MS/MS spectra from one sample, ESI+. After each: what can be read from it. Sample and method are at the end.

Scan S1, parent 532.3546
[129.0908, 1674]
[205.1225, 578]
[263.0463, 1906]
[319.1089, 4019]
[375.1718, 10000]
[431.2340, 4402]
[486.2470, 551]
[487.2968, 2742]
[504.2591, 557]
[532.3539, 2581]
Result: Losses from the precursor: C2H7N to 487.2968. By mass alone: 129.0908 C7H13O2+. No confident formula. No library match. RT 6.2 min.

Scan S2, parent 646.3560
[113.0596, 10000] = C6H9O2+
[135.0801, 264]
[161.0961, 327]
[164.0704, 709] = C9H10NO2+
[192.1017, 4116] = C11H14NO2+
[291.1583, 359]
[335.1844, 208]
[600.3165, 382]
[618.3271, 427] = C33H48NO10+ (C2H4 lost)
[646.3585, 2007] = C35H52NO10+ precursor
Result: Tentative composition C35H52NO10+. A better scan would help confirm this. Estimated probability 0.53. RT 6.2 min.

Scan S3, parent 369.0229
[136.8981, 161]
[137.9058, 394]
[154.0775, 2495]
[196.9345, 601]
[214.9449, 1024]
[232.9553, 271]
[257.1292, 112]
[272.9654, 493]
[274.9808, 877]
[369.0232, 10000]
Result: Reads as inorganic or metal-containing ion. Estimated probability 0.80. RT 5.8 min.

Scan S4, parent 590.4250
[89.0597, 10000]
[121.0646, 3442] = C8H9O+
[133.0857, 7646]
[135.0802, 4788] = C9H11O+
[161.0959, 2927] = C11H13O+
[165.0909, 2275] = C10H13O2+
[179.1064, 6387] = C11H15O2+
[247.2054, 2798] = C17H27O+
[291.2312, 4368] = C19H31O2+
[343.1901, 2690]
Result: [M+NH4]+ of C31H56O9; a weak lead is CCCCCCCCCc1ccc(OCCOCCOCCOCCOCCOCCOCCOCCO)cc1 or something close to it. Likely class: Phenol ethers. Estimated probability 0.52. RT 5.6 min.
Chance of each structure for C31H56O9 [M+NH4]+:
  CCCCCCCCCc1ccc(OCCOCCOCCOCCOCCOCCOCCOCCO)cc1 0.30
  CCCCCCC(C)(C)c1ccc(OCCOCCOCCOCCOCCOCCOCCOCCO)cc1 0.20
  other 0.50

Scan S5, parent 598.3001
[113.0595, 473] = C6H9O2+
[143.0702, 10000] = C7H11O3+ (piece *CC(O)COC(=O)C(=C)C)
[173.0960, 4363] = C12H13O+
[191.1065, 450] = C12H15O2+
[211.0964, 1691] = C11H15O4+ (piece *CC(COC(=O)C(=C)C)OC(=O)C(=C)C)
[255.2315, 887] = C16H31O2+
[259.1325, 743] = C16H19O3+
[277.1429, 1149] = C16H21O4+ (piece *C(C)(C)c1ccc(OCC(O)COC(=O)C(=C)C)cc1)
[305.1528, 512] = C21H21O2+
[495.2370, 472] = C29H35O7+
Result: [M+NH4]+ of C33H40O9, probably C=C(C)C(=O)OCC(O)COc1ccc(C(C)(C)c2ccc(OCC(COC(=O)C(=C)C)OC(=O)C(=C)C)cc2)cc1. Likely class: Benzene and substituted derivatives. Estimated probability 0.74. RT 6.0 min.
Chance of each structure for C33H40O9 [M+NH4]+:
  C=C(C)C(=O)OCC(O)COc1ccc(C(C)(C)c2ccc(OCC(COC(=O)C(=C)C)OC(=O)C(=C)C)cc2)cc1 0.74
  C=C(C)OC(=O)CC(O)COc1ccc(C(C)(C)c2ccc(OCC(COC(=O)C(=C)C)OC(=O)C(=C)C)cc2)cc1 0.04
  other 0.22

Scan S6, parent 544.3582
[83.0855, 1788] = C6H11+
[87.0440, 944] = C4H7O2+
[88.0392, 646] = C3H6NO2+
[107.0853, 668] = C8H11+
[109.1010, 162]
[113.0594, 9150] = C6H9O2+
[125.0958, 315]
[169.1220, 10000] = C10H17O2+
[255.1697, 2195] = C13H23N2O3+
[385.2327, 4167] = C19H33N2O6+
Result: Tentative composition C27H50N3O8+. Estimated probability 0.53. RT 5.5 min.

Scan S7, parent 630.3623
[88.0756, 488]
[90.0549, 344]
[113.0596, 10000] = C6H9O2+
[114.0629, 192]
[135.0802, 484] = C9H11O+
[143.0699, 489] = C7H11O3+
[161.0959, 471] = C11H13O+
[291.1577, 1368] = C17H23O4+
[335.1866, 340]
[630.3643, 1249] = C35H52NO9+ precursor
Result: C35H52NO9+; most likely C35H48O9 as [M+NH4]+. No structure assigned. Likely class: Benzene and substituted derivatives. Estimated probability 0.90. RT 5.9 min.

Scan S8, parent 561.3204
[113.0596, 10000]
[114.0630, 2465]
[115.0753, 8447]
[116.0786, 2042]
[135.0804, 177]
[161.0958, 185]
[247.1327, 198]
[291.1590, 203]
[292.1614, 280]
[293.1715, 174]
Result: By mass alone: 115.0753 C6H11O2+, 113.0596 C6H9O2+. No confident formula. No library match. RT 6.0 min.

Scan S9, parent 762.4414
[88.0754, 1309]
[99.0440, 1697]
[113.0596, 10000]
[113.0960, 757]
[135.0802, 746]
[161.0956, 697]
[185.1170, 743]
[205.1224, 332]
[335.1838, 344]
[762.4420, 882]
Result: By mass alone: 135.0802 C9H11O+, 113.0960 C7H13O+, 113.0596 C6H9O2+, 99.0440 C5H7O2+, 88.0754 C4H10NO+. No confident formula. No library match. RT 5.8 min.

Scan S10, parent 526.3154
[89.0597, 3501]
[109.1012, 2424] = C8H13+
[133.0859, 2332]
[151.1115, 1758] = C10H15O+
[180.1017, 1317] = C10H14NO2+
[192.1016, 6050] = C11H14NO2+
[330.2058, 1157] = C20H28NO3+
[358.2012, 5449] = C21H28NO4+
[480.2740, 8003] = C29H38NO5+ (C2H6O lost)
[526.3165, 10000] = C31H44NO6+ precursor
Result: Tentative composition C31H44NO6+. Estimated probability 0.58. RT 6.1 min.

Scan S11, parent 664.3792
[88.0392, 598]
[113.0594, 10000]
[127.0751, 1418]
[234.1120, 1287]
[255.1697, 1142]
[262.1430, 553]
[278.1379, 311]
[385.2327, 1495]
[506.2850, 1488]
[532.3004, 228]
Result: By mass alone: 127.0751 C7H11O2+, 113.0594 C6H9O2+, 88.0392 C3H6NO2+. Ranked ion formulas (unconfirmed): C34H54N3O10+ (100% of fragment height). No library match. RT 5.6 min.

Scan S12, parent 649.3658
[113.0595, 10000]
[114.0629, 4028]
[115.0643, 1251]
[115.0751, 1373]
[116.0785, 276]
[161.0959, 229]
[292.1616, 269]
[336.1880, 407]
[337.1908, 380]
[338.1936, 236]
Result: By mass alone: 115.0751 C6H11O2+, 113.0595 C6H9O2+. No confident formula. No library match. RT 5.9 min.

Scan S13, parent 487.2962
[135.0803, 177]
[175.1114, 148]
[176.1151, 108]
[263.0462, 4031] = C13H12O4P+
[319.1088, 5161] = C17H20O4P+
[375.1716, 10000] = C21H28O4P+
[431.2339, 1771] = C25H36O4P+ (C4H8 lost)
[487.2967, 183] = C29H44O4P+ precursor
Result: [M+H]+ of C29H43O4P; best candidate, uncertain: CC(C)(C)c1cc2c(c(C(C)(C)C)c1)OP(=O)(O)Oc1c(cc(C(C)(C)C)cc1C(C)(C)C)C2. Likely class: Organic phosphoric acids and derivatives. Estimated probability 0.54. RT 6.0 min.
Chance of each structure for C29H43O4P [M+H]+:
  CC(C)(C)c1cc2c(c(C(C)(C)C)c1)OP(=O)(O)Oc1c(cc(C(C)(C)C)cc1C(C)(C)C)C2 0.54
  CC(C)(C)c1ccc2c(C(C)(C)C)c1Cc1c(C(C)(C)C)ccc(c1C(C)(C)C)OP(=O)(O)O2 0.04
  COP1(=O)Oc2c(cc(C(C)(C)C)cc2C(C)(C)C)-c2cc(C(C)(C)C)cc(C(C)(C)C)c2O1 0.04
  CC(C)(C)c1cc2c(c(C(C)(C)C)c1)Cc1c(cc(C(C)(C)C)cc1C(C)(C)C)OP(=O)(O)O2 0.04
  other 0.34

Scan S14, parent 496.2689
[131.0854, 2028] = C10H11+
[159.1168, 6992] = C12H15+
[161.1323, 2328] = C12H17+
[174.0911, 2185] = C11H12NO+
[218.0814, 3933] = C12H12NO3+
[218.1167, 2385] = C13H16NO2+
[220.0967, 7656] = C12H14NO3+
[378.2060, 8745] = C24H28NO3+
[450.2270, 5117] = C27H32NO5+ (C2H6O lost)
[468.2377, 10000] = C27H34NO6+ (C2H4 lost)
Result: Tentative composition C29H38NO6+. Estimated probability 0.70. RT 6.2 min.

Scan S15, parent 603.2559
[113.0595, 10000] = C6H9O2+
[114.0629, 2135]
[135.0802, 408] = C9H11O+
[143.0701, 765] = C7H11O3+
[173.0959, 275]
[291.1584, 1218] = C17H23O4+
[292.1618, 1302]
[335.1850, 299]
[336.1878, 431]
[603.2557, 820] = C33H40NaO9+ precursor
Result: [M+Na]+ of C33H40O9; best candidate, uncertain: C=C(C)C(=O)OCC(O)COc1ccc(C(C)(C)c2ccc(OCC(COC(=O)C(=C)C)OC(=O)C(=C)C)cc2)cc1. Likely class: Benzene and substituted derivatives. This ion alone may not settle the call. Estimated probability 0.62. RT 6.0 min.

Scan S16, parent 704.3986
[95.0853, 337]
[113.0595, 10000] = C6H9O2+
[123.0803, 472] = C8H11O+
[135.0801, 572] = C9H11O+
[161.0960, 965] = C11H13O+
[184.0731, 1471] = C9H12O4+•
[205.1221, 878] = C13H17O2+
[291.1584, 814] = C17H23O4+
[335.1845, 452] = C19H27O5+
[704.4004, 1426] = C38H58NO11+ precursor
Result: C38H58NO11+; most likely C38H54O11 as [M+NH4]+. No structure assigned. Likely class: Benzene and substituted derivatives. A better scan would help confirm this. Estimated probability 0.87. RT 5.8 min.

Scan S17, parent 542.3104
[113.0596, 10000] = C6H9O2+
[114.0630, 504]
[127.0755, 257]
[135.0804, 2476] = C9H11O+
[137.1325, 876] = C10H17+
[161.0958, 1027] = C11H13O+
[239.1002, 262]
[255.1377, 837] = C17H19O2+
[295.1468, 284]
[356.1872, 280]
Result: Tentative composition C31H44NO7+. Estimated probability 0.73. RT 6.1 min.

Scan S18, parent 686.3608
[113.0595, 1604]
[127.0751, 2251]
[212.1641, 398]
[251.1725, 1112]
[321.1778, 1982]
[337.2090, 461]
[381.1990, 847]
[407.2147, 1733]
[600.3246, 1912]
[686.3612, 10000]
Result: By mass alone: 127.0751 C7H11O2+, 113.0595 C6H9O2+. No confident formula. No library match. RT 5.6 min.

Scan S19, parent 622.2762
[87.0440, 880] = C4H7O2+
[113.0596, 2034] = C6H9O2+
[114.0629, 289]
[135.0802, 1081] = C9H11O+
[143.0701, 10000] = C7H11O3+
[173.0959, 826] = C12H13O+
[209.0725, 1089] = C12H14ClO+
[277.1429, 1891] = C16H21O4+
[369.1458, 1113] = C19H26ClO5+
[587.2404, 317]
Result: C32H45ClNO9+; most likely C32H41ClO9 as [M+NH4]+. No structure assigned. Likely class: Benzene and substituted derivatives. Estimated probability 0.88. RT 5.5 min.
Chance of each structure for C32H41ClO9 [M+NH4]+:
  C=C(C)C(=O)OCC(O)COc1ccc(C(C)(C)c2ccc(OCC(CCl)OCC(O)COC(=O)C(=C)C)cc2)cc1 (in silico) 0.12
  other 0.88

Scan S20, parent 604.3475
[113.0594, 10000] = C6H9O2+
[135.0801, 742] = C9H11O+
[161.0958, 1437] = C11H13O+
[187.1114, 419] = C13H15O+
[205.1219, 1306] = C13H17O2+
[207.1375, 346]
[223.1325, 263]
[231.1376, 247]
[291.1581, 710] = C17H23O4+
[335.1845, 298]
Result: Tentative composition C33H50NO9+. This ion alone may not settle the call. Estimated probability 0.77. RT 5.8 min.

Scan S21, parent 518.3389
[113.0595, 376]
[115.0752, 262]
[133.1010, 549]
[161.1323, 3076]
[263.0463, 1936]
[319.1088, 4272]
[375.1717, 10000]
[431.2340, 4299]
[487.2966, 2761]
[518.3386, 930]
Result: Losses from the precursor: CH5N to 487.2966. By mass alone: 161.1323 C12H17+, 133.1010 C10H13+. Ranked ion formulas (unconfirmed): C30H49NO4P+ (96% of fragment height). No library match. RT 6.1 min.

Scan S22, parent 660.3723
[95.0854, 323]
[113.0595, 10000] = C6H9O2+
[123.0803, 529] = C8H11O+
[135.0802, 665] = C9H11O+
[161.0959, 1188] = C11H13O+
[205.1221, 972] = C13H17O2+
[223.1331, 396]
[291.1583, 1674] = C17H23O4+
[335.1849, 472] = C19H27O5+
[660.3729, 1414] = C36H54NO10+ precursor
Result: Tentative composition C36H54NO10+. A better scan would help confirm this. Estimated probability 0.79. RT 5.9 min.

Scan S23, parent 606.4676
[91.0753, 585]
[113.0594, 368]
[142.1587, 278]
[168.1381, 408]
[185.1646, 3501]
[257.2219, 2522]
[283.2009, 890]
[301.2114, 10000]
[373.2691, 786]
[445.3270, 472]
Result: By mass alone: 91.0753 C4H11O2+. Ranked ion formulas (unconfirmed): C31H64N3O8+ (97% of fragment height). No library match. RT 5.5 min.

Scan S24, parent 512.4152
[85.1012, 1678] = C6H13+
[89.0597, 10000] = C4H9O2+
[97.1011, 322]
[113.0597, 1372] = C6H9O2+
[133.0857, 5181] = C6H13O3+
[177.1122, 1715] = C8H17O4+
[257.2467, 629] = C16H33O2+
[301.2741, 662]
[327.2012, 1185] = C14H31O8+
[495.3866, 1068] = C26H55O8+ (NH3 lost)
Result: [M+NH4]+ of C26H54O8; a weak lead is Dodecylheptaglycol, CCCCCCCCCCCCOCCOCCOCCOCCOCCOCCOCCO or something close to it. Likely class: Organooxygen compounds. Estimated probability 0.70. RT 5.8 min.
Chance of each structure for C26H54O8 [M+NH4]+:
  Dodecylheptaglycol, CCCCCCCCCCCCOCCOCCOCCOCCOCCOCCOCCO 0.70
  other 0.30

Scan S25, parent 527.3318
[83.0855, 1893] = C6H11+
[87.0440, 909] = C4H7O2+
[88.0392, 1170] = C3H6NO2+
[107.0854, 746] = C8H11+
[109.1011, 188]
[113.0595, 9248] = C6H9O2+
[125.0959, 353]
[169.1221, 10000] = C10H17O2+
[255.1699, 2421] = C13H23N2O3+
[385.2329, 4138] = C19H33N2O6+
Result: Tentative composition C27H47N2O8+. Estimated probability 0.61. RT 5.5 min.

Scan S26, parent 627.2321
[89.0594, 806]
[113.0596, 6069] = C6H9O2+
[127.0751, 312] = C7H11O2+
[135.0800, 994] = C9H11O+
[137.0592, 414] = C8H9O2+
[161.0960, 297] = C11H13O+
[255.1697, 405]
[316.1611, 279]
[591.2589, 1766]
[627.2285, 10000] = C32H41ClNaO9+ precursor
Result: C32H41ClNaO9+; most likely C32H41ClO9 as [M+Na]+. No structure assigned. This ion alone may not settle the call. Estimated probability 0.83. RT 5.5 min.

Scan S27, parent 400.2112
[83.0492, 889] = C5H7O+
[93.0698, 1396] = C7H9+
[101.0596, 615] = C5H9O2+
[113.0595, 479] = C6H9O2+
[121.0646, 10000] = C8H9O+
[133.0646, 3279] = C9H9O+
[221.1171, 683] = C13H17O3+
[233.1170, 1378] = C14H17O3+
[262.1433, 512] = C15H20NO3+
[400.2110, 1522] = C23H30NO5+ precursor
Result: Tentative composition C23H30NO5+. Estimated probability 0.67. RT 5.6 min.

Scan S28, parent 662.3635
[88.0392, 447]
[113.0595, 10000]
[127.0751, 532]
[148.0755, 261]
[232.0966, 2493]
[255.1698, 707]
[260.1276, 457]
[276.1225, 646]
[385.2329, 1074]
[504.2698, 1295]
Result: By mass alone: 127.0751 C7H11O2+, 113.0595 C6H9O2+. Ranked ion formulas (unconfirmed): C34H52N3O10+ (100% of fragment height). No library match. RT 5.6 min.

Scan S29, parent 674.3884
[88.0756, 788]
[90.0549, 513]
[99.0436, 430] = C5H7O2+
[113.0596, 10000] = C6H9O2+
[113.0958, 427] = C7H13O+
[135.0801, 512] = C9H11O+
[161.0961, 488] = C11H13O+
[291.1586, 703] = C17H23O4+
[335.1845, 1078] = C19H27O5+
[674.3898, 1243] = C37H56NO10+ precursor
Result: C37H56NO10+; most likely C37H52O10 as [M+NH4]+. No structure assigned. Likely class: Benzene and substituted derivatives. Estimated probability 0.81. RT 5.9 min.

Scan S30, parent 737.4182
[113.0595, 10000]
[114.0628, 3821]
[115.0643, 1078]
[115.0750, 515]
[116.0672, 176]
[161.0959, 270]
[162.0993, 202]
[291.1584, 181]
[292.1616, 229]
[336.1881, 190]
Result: By mass alone: 115.0750 C6H11O2+, 113.0595 C6H9O2+. No confident formula. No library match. RT 5.8 min.

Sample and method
Organism or sample type: Homo sapiens
Instrument: Q Exactive
Study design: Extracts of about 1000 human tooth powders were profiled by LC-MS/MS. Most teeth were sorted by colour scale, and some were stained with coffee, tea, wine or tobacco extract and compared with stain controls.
This injection: clinical group: no disease reported; material: tooth powder; extract: methanol-water (1:1); method: C18 reverse phase, ESI positive, Q Exactive
Title: phase2 1000 teeth
MassIVE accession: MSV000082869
